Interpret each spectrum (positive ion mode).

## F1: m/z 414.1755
69.0334, 78 = C4H5O+; 70.0651, 130; 72.0807, 49; 84.0807, 66; 85.0282, 106 = C4H5O2+; 86.0963, 95; 97.0282, 75 = C5H5O2+; 110.0710, 67; 128.0620, 63; 156.0571, 51; 184.0515, 233 = C12H8O2+•; 199.0751, 999 = C13H11O2+; 217.0855, 206 = C13H13O3+
-> Tentative composition C19H28NO9+. Estimated probability 0.83. CE 27.5.

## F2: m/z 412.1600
70.0651, 490; 72.0807, 359; 84.0442, 277; 84.0807, 497; 91.0541, 410 = C7H7+; 105.0697, 269 = C8H9+; 110.0714, 248; 119.0489, 450 = C8H7O+; 136.0616, 681; 137.0596, 999 = C8H9O2+; 147.0439, 615 = C9H7O2+; 161.0595, 334 = C10H9O2+; 162.0411, 340; 162.0674, 415 = C10H10O2+•; 221.0594, 285 = C15H9O2+; 253.0857, 275 = C16H13O3+; 269.0798, 455 = C16H13O4+; 281.0747, 300; 309.0746, 337 = C18H13O5+; 327.0857, 327 = C18H15O6+ (loss of CH11NO3); 341.1014, 742 = C19H17O6+ (loss of H9NO3); 359.1122, 932 = C19H19O7+ (loss of 2 H2O + NH3)
-> Tentative composition C19H26NO9+. Estimated probability 0.79. CE 27.5.

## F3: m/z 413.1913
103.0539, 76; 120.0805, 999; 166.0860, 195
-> Candidate ion formulas, none certain: C19H29N2O8+, score 0.69. If C19H29N2O8+: main product ions: 166.0860 C9H12NO2+, 120.0805 C8H10N+, 103.0539 C8H7+. CE 27.5.

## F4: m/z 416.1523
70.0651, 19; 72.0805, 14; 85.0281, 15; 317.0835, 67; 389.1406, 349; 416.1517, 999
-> Mass differences fit HCN to 389.1406. Fragments with one fitting formula: 70.0651 C4H8N+. Candidate ion formulas, none certain: C16H27NNaO10+, score 0.49; C22H26NO5S+, score 0.46. CE 27.5.

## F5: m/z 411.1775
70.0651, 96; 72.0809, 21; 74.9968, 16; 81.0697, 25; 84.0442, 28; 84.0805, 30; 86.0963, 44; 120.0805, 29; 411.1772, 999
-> Fragments with one fitting formula: 120.0805 C8H10N+, 86.0963 C5H12N+, 84.0805 C5H10N+, 84.0442 C4H6NO+, 81.0697 C6H9+, 72.0809 C4H10N+, 70.0651 C4H8N+. Commonly read as 120.0805 (phenylalanine immonium), 86.0963 (leucine or isoleucine immonium), 84.0805 (lysine or pipecolate immonium), though other structures fit. Candidate ion formulas, none certain: C19H27N2O8+, score 0.11. CE 27.5.

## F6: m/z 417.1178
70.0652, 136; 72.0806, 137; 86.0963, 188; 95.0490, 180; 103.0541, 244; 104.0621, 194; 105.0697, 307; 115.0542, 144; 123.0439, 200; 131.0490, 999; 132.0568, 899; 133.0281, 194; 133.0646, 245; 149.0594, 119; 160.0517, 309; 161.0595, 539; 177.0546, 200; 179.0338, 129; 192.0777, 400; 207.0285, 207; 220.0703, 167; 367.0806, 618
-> Candidate ion formulas, none certain: C18H21F3N2O4P+, score 0.88. If right, neutral C18H20F3N2O4P, [M+H]+. If C18H21F3N2O4P+: fragment formulas: 192.0777 C7H15NO3P+, 133.0646 C9H9O+, 131.0490 C9H7O+, 115.0542 C9H7+, 105.0697 C8H9+, 103.0541 C8H7+, 95.0490 C6H7O+, 86.0963 C5H12N+, 72.0806 C4H10N+, 70.0652 C4H8N+. CE 27.5.

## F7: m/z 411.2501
55.0545, 80 = C4H7+; 57.0337, 157 = C3H5O+; 57.0701, 705 = C4H9+; 67.0543, 188 = C5H7+; 69.0698, 111 = C5H9+; 71.0854, 450 = C5H11+; 81.0697, 188 = C6H9+; 83.0854, 134 = C6H11+; 85.1010, 213 = C6H13+; 95.0852, 302 = C7H11+; 97.1008, 60 = C7H13+; 98.9839, 999 = H4O4P+; 109.1010, 124 = C8H13+; 116.9941, 48; 155.0101, 731 = C3H8O5P+; 239.2363, 131 = C16H31O+; 313.2728, 511 = C19H37O3+ (loss of H3PO4); 393.2387, 92 = C19H38O6P+ (loss of H2O)
-> Probably LPA 16:0, C19H39O7P, as [M+H]+. Estimated probability 0.80. CE 27.5.

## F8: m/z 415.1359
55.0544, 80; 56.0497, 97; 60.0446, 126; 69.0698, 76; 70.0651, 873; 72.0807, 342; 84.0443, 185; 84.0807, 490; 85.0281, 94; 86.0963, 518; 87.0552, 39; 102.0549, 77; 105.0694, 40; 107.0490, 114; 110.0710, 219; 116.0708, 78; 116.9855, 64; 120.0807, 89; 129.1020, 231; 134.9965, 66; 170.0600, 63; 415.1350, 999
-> Candidate ion formulas, none certain: C18H19N6O6+, score 0.53. If right, neutral C18H18N6O6, [M+H]+. If C18H19N6O6+: fragment formulas: 170.0600 C11H8NO+, 129.1020 C6H13N2O+, 120.0807 C8H10N+, 116.0708 C5H10NO2+, 110.0710 C5H8N3+, 107.0490 C7H7O+, 105.0694 C8H9+, 102.0549 C4H8NO2+, 87.0552 C3H7N2O+, 86.0963 C5H12N+, 85.0281 C4H5O2+, 84.0807 C5H10N+, 84.0443 C4H6NO+, 72.0807 C4H10N+, 70.0651 C4H8N+, 69.0698 C5H9+, 60.0446 C2H6NO+, 56.0497 C3H6N+, 55.0544 C4H7+. CE 27.5.

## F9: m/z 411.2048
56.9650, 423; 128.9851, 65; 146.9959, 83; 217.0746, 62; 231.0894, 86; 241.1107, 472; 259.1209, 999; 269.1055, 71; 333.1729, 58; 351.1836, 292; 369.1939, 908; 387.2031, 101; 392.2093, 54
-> Mass differences fit C2H2O to 369.1939, C2H4O2 to 351.1836. CE 27.5.

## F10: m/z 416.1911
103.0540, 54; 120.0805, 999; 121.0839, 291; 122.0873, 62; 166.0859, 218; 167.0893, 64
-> Fragments with one fitting formula: 120.0805 C8H10N+, 103.0540 C8H7+. Commonly read as 120.0805 (phenylalanine immonium), though other structures fit. CE 27.5.

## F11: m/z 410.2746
55.0545, 379 = C4H7+; 56.9650, 215; 57.0701, 189 = C4H9+; 69.0335, 237 = C4H5O+; 69.0698, 499 = C5H9+; 71.0855, 104 = C5H11+; 79.0539, 89 = C6H7+; 81.0698, 368 = C6H9+; 83.0853, 468 = C6H11+; 85.0282, 570 = C4H5O2+; 93.0695, 210 = C7H9+; 95.0851, 294 = C7H11+; 97.0280, 116 = C5H5O2+; 97.1009, 519 = C7H13+; 98.9753, 210; 107.0852, 310 = C8H11+; 109.1010, 104 = C8H13+; 121.1010, 226 = C9H13+; 153.1636, 84 = C11H21+; 177.1637, 417 = C13H21+; 195.1742, 324 = C13H23O+; 213.1846, 999 = C13H25O2+
-> Likely CC(O)CCC1C(COC2OC(CO)C(O)C(O)C2O)CC(O)CC1(C)C or a close isomer (C19H36O8, [M+NH4]+). Estimated probability 0.76. CE 27.5.
Ranked candidates for C19H36O8 [M+NH4]+: CC(O)CCC1C(COC2OC(CO)C(O)C(O)C2O)CC(O)CC1(C)C: 13% | iso-dihydrodendranthemoside A, CC(O)CCC1(O)C(C)CC(OC2OC(CO)C(O)C(O)C2O)CC1(C)C: 3% | not listed: 84%

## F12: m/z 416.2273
67.0541, 208 = C5H7+; 79.0541, 254 = C6H7+; 81.0697, 678 = C6H9+; 85.0283, 285 = C4H5O2+; 91.0541, 256 = C7H7+; 93.0696, 405 = C7H9+; 95.0853, 517 = C7H11+; 105.0697, 471 = C8H9+; 107.0853, 197 = C8H11+; 119.0853, 540 = C9H11+; 121.1010, 661 = C9H13+; 123.1165, 452 = C9H15+; 131.0856, 298 = C10H11+; 133.1010, 290 = C10H13+; 145.1012, 283 = C11H13+; 147.1166, 406 = C11H15+; 161.1322, 979 = C12H17+; 173.1320, 314 = C13H17+; 189.1274, 194 = C13H17O+; 207.1377, 999 = C13H19O2+; 219.1379, 203 = C14H19O2+; 237.1476, 317 = C14H21O3+
-> Tentative composition C20H34NO8+. Estimated probability 0.59. CE 27.5.

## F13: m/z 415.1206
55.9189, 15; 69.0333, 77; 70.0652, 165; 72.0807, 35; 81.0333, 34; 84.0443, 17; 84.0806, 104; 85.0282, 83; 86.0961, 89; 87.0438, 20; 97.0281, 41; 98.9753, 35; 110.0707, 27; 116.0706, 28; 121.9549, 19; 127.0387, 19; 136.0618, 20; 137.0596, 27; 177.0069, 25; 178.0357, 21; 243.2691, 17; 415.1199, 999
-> Candidate ion formulas, none certain: C14H19N6O9+, score 0.70. If right, neutral C14H18N6O9, [M+H]+. If C14H19N6O9+: fragment formulas: 178.0357 C6H4N5O2+, 137.0596 C8H9O2+, 136.0618 C5H6N5+, 127.0387 C6H7O3+, 116.0706 C5H10NO2+, 110.0707 C5H8N3+, 97.0281 C5H5O2+, 87.0438 C4H7O2+, 86.0961 C5H12N+, 85.0282 C4H5O2+, 84.0806 C5H10N+, 84.0443 C4H6NO+, 81.0333 C5H5O+, 72.0807 C4H10N+, 70.0652 C4H8N+, 69.0333 C4H5O+. CE 27.5.

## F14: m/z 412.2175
55.0546, 67 = C4H7+; 56.0497, 71; 57.0337, 327 = C3H5O+; 59.0494, 71 = C3H7O+; 69.0335, 883 = C4H5O+; 70.0650, 69; 75.0439, 71 = C3H7O2+; 81.0333, 48 = C5H5O+; 83.0855, 74 = C6H11+; 84.0807, 66; 85.0283, 999 = C4H5O2+; 86.0963, 53; 87.0440, 532 = C4H7O2+; 97.0283, 634 = C5H5O2+; 109.0281, 46 = C6H5O2+; 115.0388, 524 = C5H7O3+; 120.0809, 59; 127.0387, 100 = C6H7O3+; 133.0493, 491 = C5H9O4+; 145.0494, 132 = C6H9O4+; 150.0759, 63 = C5H12NO4+; 163.0596, 52 = C6H11O5+
-> [M+NH4]+ of C17H30O10; a weak lead is CC(C)=CCCOC1OC(COC2OCC(O)(CO)C2O)C(O)C(O)C1O or something close to it. Likely class: Fatty Acyls. Estimated probability 0.52. CE 27.5.

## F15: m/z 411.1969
57.0337, 219 = C3H5O+; 69.0335, 354 = C4H5O+; 70.0650, 56 = C4H8N+; 71.0490, 417 = C4H7O+; 75.0438, 70 = C3H7O2+; 83.0489, 80 = C5H7O+; 85.0282, 999 = C4H5O2+; 87.0440, 229 = C4H7O2+; 97.0282, 344 = C5H5O2+; 98.0598, 67 = C5H8NO+; 110.0711, 66; 115.0389, 181 = C5H7O3+; 124.0752, 62 = C7H10NO+; 127.0388, 98 = C6H7O3+; 129.0542, 118 = C6H9O3+; 133.0493, 157 = C5H9O4+; 139.0387, 56 = C7H7O3+; 142.0861, 60 = C7H12NO2+; 145.0495, 112 = C6H9O4+; 150.0542, 71 = C8H8NO2+; 188.0912, 58 = C8H14NO4+; 232.1173, 181 = C10H18NO5+
-> Likely CC(C)C(C#N)OC1OC(COC2OCC(O)(CO)C2O)C(O)C(O)C1O or a close isomer (C16H27NO10, [M+NH4]+). Likely class: Organooxygen compounds. Estimated probability 0.74. CE 27.5.
Ranked candidates for C16H27NO10 [M+NH4]+: CC(C)C(C#N)OC1OC(COC2OCC(O)(CO)C2O)C(O)C(O)C1O: 13% | CCC(C)(C#N)OC1OC(COC2OCC(O)(CO)C2O)C(O)C(O)C1O: 6% | not listed: 81%

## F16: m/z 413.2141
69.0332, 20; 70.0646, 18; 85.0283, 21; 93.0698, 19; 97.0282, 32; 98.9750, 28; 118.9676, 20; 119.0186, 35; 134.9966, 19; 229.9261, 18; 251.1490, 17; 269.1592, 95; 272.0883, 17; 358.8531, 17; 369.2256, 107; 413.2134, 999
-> Fragments with one fitting formula: 97.0282 C5H5O2+, 93.0698 C7H9+, 85.0283 C4H5O2+, 70.0646 C4H8N+, 69.0332 C4H5O+. Commonly read as 70.0646 (proline immonium), though other structures fit. CE 27.5.

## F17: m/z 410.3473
57.0701, 524 = C4H9+; 71.0855, 323 = C5H11+; 85.1011, 174 = C6H13+; 89.0595, 999; 95.0852, 57 = C7H11+; 98.9839, 129; 133.0856, 316; 155.0101, 131; 177.1120, 65; 239.1484, 344 = C10H23O6+; 393.3200, 273 = C21H45O6+ (loss of NH3)
-> [M+NH4]+ of C21H44O6; a weak lead is 2-[2-[2-[2-(2-undecoxyethoxy)ethoxy]ethoxy]ethoxy]ethanol, CCCCCCCCCCCOCCOCCOCCOCCOCCO or something close to it. Likely class: Organooxygen compounds. Estimated probability 0.56. CE 27.5.
Ranked candidates for C21H44O6 [M+NH4]+: 2-[2-[2-[2-(2-undecoxyethoxy)ethoxy]ethoxy]ethoxy]ethanol, CCCCCCCCCCCOCCOCCOCCOCCOCCO: 56% | CC(C)CCCCCCCCOCCOCCOCCOCCOCCO: 6% | CCCCCCCC(C)CCOCCOCCOCCOCCOCCO: 5% | CCC(C)CCCCCCCOCCOCCOCCOCCOCCO: 5% | not listed: 28%

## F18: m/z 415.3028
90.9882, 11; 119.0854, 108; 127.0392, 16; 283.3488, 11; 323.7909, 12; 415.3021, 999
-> Fragments with one fitting formula: 127.0392 C6H7O3+, 119.0854 C9H11+. CE 27.5.

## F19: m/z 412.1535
56.0497, 65 = C3H6N+; 70.0650, 44 = C4H8N+; 88.0391, 96 = C3H6NO2+; 91.0540, 119 = C7H7+; 98.0233, 41 = C4H4NO2+; 103.0539, 44 = C8H7+; 104.0526, 80 = C4H10NS+; 120.0805, 999 = C8H10N+; 130.0648, 336 = C9H8N+; 133.0315, 64 = C5H9O2S+; 144.0806, 89 = C10H10N+; 150.0580, 84 = C5H12NO2S+; 172.0752, 81 = C11H10NO+; 175.0862, 176 = C10H11N2O+; 190.0858, 89 = C11H12NO2+; 217.0966, 41 = C12H13N2O2+; 235.1071, 395 = C12H15N2O3+; 263.1021, 72 = C13H15N2O4+
-> [M+H]+ of C18H25N3O6S; a weak lead is Asp-Phe-Met, CSCCC(NC(=O)C(Cc1ccccc1)NC(=O)C(N)CC(=O)O)C(=O)O or something close to it. Likely class: Polypeptides. Estimated probability 0.62. CE 27.5.
Ranked candidates for C18H25N3O6S [M+H]+: Asp-Phe-Met, CSCCC(NC(=O)C(Cc1ccccc1)NC(=O)C(N)CC(=O)O)C(=O)O: 62% | not listed: 38%

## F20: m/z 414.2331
57.0337, 191 = C3H5O+; 69.0335, 685 = C4H5O+; 70.0651, 233; 72.0807, 99; 84.0444, 75; 84.0807, 139; 85.0283, 850 = C4H5O2+; 86.0962, 214; 87.0439, 365 = C4H7O2+; 97.0282, 545 = C5H5O2+; 99.0440, 65 = C5H7O2+; 109.0285, 64 = C6H5O2+; 110.0710, 90; 115.0388, 358 = C5H7O3+; 127.0387, 138 = C6H7O3+; 128.0621, 73; 133.0493, 360 = C5H9O4+; 145.0494, 174 = C6H9O4+; 163.0604, 64 = C6H11O5+; 184.0515, 239 = C12H8O2+•; 199.0751, 999 = C13H11O2+; 217.0857, 184 = C13H13O3+
-> Tentative composition C17H36NO10+. Estimated probability 0.76. CE 27.5.

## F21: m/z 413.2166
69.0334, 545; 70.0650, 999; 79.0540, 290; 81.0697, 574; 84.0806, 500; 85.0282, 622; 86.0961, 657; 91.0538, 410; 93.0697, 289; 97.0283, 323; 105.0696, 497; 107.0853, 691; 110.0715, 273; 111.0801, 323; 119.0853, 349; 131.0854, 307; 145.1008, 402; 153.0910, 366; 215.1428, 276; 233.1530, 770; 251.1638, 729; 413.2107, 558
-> Mass differences fit C6H10O5 to 251.1638, C6H12O6 to 233.1530. Fragments with one fitting formula: 153.0910 C9H13O2+, 145.1008 C11H13+, 131.0854 C10H11+, 119.0853 C9H11+, 111.0801 C7H11O+, 107.0853 C8H11+, 105.0696 C8H9+, 97.0283 C5H5O2+, 93.0697 C7H9+, 91.0538 C7H7+, 86.0961 C5H12N+, 85.0282 C4H5O2+, 84.0806 C5H10N+, 81.0697 C6H9+, 79.0540 C6H7+, 70.0650 C4H8N+, 69.0334 C4H5O+. Commonly read as 91.0538 (benzyl or tropylium), 86.0961 (leucine or isoleucine immonium), 84.0806 (lysine or pipecolate immonium), though other structures fit. CE 27.5.

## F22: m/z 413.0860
98.9751, 87; 116.9855, 90; 134.9959, 64; 226.0621, 74 = C14H10O3+•; 237.0284, 38; 254.0564, 185 = C15H10O4+•; 264.0438, 55; 265.0490, 38 = C16H9O4+; 269.0791, 125; 271.0597, 57 = C15H11O5+; 282.0510, 97 = C16H10O5+•; 292.0361, 62; 297.0750, 237 = C17H13O5+; 299.0549, 70 = C16H11O6+; 310.0472, 95 = C17H10O6+•; 314.0780, 97 = C17H14O6+•; 325.0689, 148 = C18H13O6+ (loss of C3H4O3); 329.1015, 80 = C18H17O6+ (loss of C3O3); 353.0651, 271 = C19H13O7+ (loss of C2H4O2); 357.0958, 422 = C19H17O7+ (loss of C2O2); 370.0671, 75 = C19H14O8+•; 413.0857, 999 = precursor
-> Likely formula C21H16O9 ([M+H]+, ion C21H17O9+). Estimated probability 0.84. CE 27.5.
Ranked candidates for C21H16O9 [M+H]+: COc1cc2cc(-c3cc4cc(OC)c(O)c(OC)c4oc3=O)c(=O)oc2cc1O (in silico): 13% | COc1cc2cc(-c3c(O)c(OC)cc4ccc(=O)oc34)c(=O)oc2c(OC)c1O (in silico): 4% | not listed: 83%

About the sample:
Organism listed for the study: Manihot esculenta
Instrument: Q Exactive
Title: Reference metabolome of Manihot esculenta, several tissues, redundant spectra removed
